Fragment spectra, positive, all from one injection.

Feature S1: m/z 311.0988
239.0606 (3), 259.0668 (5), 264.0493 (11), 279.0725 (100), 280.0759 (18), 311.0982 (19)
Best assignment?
Tentatively COC(=O)c1cccnc1Nc1cccc(C(F)(F)F)c1C (C15H13F3N2O2, [M+H]+). Eluted at 403 s.
Peak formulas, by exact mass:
- 279.0725 C14H10F3N2O+ (CH4O lost)
- 311.0982 precursor
Candidates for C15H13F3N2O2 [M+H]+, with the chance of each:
- 0.70 COC(=O)c1cccnc1Nc1cccc(C(F)(F)F)c1C
- 0.30 something else

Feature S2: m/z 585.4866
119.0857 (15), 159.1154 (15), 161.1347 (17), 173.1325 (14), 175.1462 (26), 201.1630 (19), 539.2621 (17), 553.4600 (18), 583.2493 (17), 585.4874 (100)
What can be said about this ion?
The ion is C38H65O4+. A better scan would help confirm this. Eluted at 410 s.
Peak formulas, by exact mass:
- 119.0857 C9H11+
- 159.1154 C12H15+
- 173.1325 C13H17+
- 175.1462 C13H19+
- 201.1630 C15H21+
- 553.4600 C37H61O3+ (CH4O lost)
- 585.4874 precursor

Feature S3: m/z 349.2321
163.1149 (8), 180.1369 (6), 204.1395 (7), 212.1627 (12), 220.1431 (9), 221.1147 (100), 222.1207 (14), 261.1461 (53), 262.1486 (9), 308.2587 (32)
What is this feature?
Ion C19H34NaO4+, likely [M+Na]+ of C19H34O4; structure open. A better scan would help confirm this. Eluted at 415 s.
Peak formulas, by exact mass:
- 221.1147 C11H18NaO3+ (C8H16O lost)
- 261.1461 C14H22NaO3+ (C5H12O lost)

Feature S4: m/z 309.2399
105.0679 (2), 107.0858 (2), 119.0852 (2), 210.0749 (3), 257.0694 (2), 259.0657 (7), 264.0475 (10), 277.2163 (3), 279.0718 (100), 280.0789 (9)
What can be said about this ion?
Tentative composition C19H33O3+. A better scan would help confirm this. Much of the strong signal is not assigned to this ion. Eluted at 415 s.

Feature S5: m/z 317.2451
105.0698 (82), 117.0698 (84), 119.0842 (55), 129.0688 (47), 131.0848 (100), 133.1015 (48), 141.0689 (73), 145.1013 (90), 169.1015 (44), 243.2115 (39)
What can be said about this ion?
Tentatively the lipid FA 20:4;O methyl ester (C21H34O3, [M+H-H2O]+). Eluted at 416 s.
Peak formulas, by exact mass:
- 105.0698 C8H9+
- 117.0698 C9H9+
- 119.0842 C9H11+ (C12H22O2 lost)
- 129.0688 C10H9+ (C11H24O2 lost)
- 131.0848 C10H11+ (C11H22O2 lost)
- 133.1015 C10H13+ (C11H20O2 lost)
- 141.0689 C11H9+ (C10H24O2 lost)
- 145.1013 C11H13+ (C10H20O2 lost)
- 169.1015 C13H13+ (C8H20O2 lost)
- 243.2115 C18H27+ (C3H6O2 lost)

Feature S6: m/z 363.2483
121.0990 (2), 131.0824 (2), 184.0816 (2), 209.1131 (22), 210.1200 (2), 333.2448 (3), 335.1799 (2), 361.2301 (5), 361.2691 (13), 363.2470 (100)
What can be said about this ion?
Tentative composition C20H36NaO4+. A better scan would help confirm this. Eluted at 420 s.
Peak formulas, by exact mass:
- 209.1131 C10H18NaO3+ (C10H18O lost)
- 363.2470 precursor

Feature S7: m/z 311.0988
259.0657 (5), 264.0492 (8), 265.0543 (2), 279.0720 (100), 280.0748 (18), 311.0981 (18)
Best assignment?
Tentatively COC(=O)c1cccnc1Nc1cccc(C(F)(F)F)c1C (C15H13F3N2O2, [M+H]+). Eluted at 428 s.
Peak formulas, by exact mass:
- 279.0720 C14H10F3N2O+ (CH4O lost)
- 311.0981 precursor
Candidates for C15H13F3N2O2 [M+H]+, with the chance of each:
- 0.70 COC(=O)c1cccnc1Nc1cccc(C(F)(F)F)c1C
- 0.30 something else

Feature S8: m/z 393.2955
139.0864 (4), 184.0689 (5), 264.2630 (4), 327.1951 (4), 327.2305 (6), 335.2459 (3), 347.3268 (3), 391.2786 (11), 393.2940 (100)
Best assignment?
Tentative composition C24H41O4+. A better scan would help confirm this. Eluted at 457 s.

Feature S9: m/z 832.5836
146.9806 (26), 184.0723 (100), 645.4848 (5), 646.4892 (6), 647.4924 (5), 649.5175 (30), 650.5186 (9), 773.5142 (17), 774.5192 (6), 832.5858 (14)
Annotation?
Tentative composition C46H84NNaO8P+. Likely class: Glycerophospholipids. Eluted at 459 s.
Peak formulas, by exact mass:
- 146.9806 C2H5NaO4P+
- 773.5142 C43H75NaO8P+ (C3H9N lost)
- 832.5858 precursor

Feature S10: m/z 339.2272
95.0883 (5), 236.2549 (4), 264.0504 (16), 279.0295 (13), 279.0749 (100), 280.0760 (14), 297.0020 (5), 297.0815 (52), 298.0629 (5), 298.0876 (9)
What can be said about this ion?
Tentative composition C21H32NaO2+. This ion alone may not settle the call. Much of the strong signal is not assigned to this ion. Eluted at 460 s.

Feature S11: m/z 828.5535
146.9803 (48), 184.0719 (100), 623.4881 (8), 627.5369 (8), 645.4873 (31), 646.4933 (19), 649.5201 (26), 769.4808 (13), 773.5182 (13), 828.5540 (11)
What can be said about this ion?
Ion C48H79NO8P+, likely [M+H-H2O]+ of C48H80NO9P; structure open. Eluted at 464 s.
Peak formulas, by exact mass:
- 184.0719 C5H15NO4P+
- 627.5369 C41H71O4+
- 769.4808 C45H70O8P+ (C3H9N lost)
- 828.5540 precursor

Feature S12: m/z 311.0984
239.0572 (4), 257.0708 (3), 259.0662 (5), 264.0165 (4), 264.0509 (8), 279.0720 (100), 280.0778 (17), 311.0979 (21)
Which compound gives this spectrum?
Tentatively COC(=O)c1cccnc1Nc1cccc(C(F)(F)F)c1C (C15H13F3N2O2, [M+H]+). Eluted at 475 s.
Peak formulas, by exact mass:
- 279.0720 C14H10F3N2O+ (CH4O lost)
- 311.0979 precursor
Candidates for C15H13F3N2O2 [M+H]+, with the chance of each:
- 0.70 COC(=O)c1cccnc1Nc1cccc(C(F)(F)F)c1C
- 0.30 something else

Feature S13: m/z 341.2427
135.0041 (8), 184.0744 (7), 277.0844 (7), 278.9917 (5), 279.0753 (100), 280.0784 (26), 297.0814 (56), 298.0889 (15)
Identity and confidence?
The ion is C21H34NaO2+. This ion alone may not settle the call. Much of the strong signal is not assigned to this ion. Eluted at 478 s.

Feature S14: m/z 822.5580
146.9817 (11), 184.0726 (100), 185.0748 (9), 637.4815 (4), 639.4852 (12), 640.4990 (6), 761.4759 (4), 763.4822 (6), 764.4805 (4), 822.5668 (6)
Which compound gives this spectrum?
Tentatively the lipid PC 38:6;O (C46H80NO9P, [M+H]+). A better scan would help confirm this. Eluted at 494 s.
Peak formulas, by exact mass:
- 184.0726 C5H15NO4P+
- 763.4822 C43H72O9P+ (C3H9N lost)
- 764.4805 C42H71NO9P+ (C4H10 lost)
- 822.5668 precursor

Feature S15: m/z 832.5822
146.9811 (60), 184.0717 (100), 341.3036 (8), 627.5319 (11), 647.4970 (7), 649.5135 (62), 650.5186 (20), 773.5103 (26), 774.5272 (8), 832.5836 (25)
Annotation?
Tentative composition C46H84NNaO8P+. Likely class: Glycerophospholipids. Eluted at 497 s.
Peak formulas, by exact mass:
- 146.9811 C2H5NaO4P+
- 341.3036 C21H41O3+
- 773.5103 C43H75NaO8P+ (C3H9N lost)
- 832.5836 precursor

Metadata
Source given for the study: animalia
Instrument: maXis
Preparation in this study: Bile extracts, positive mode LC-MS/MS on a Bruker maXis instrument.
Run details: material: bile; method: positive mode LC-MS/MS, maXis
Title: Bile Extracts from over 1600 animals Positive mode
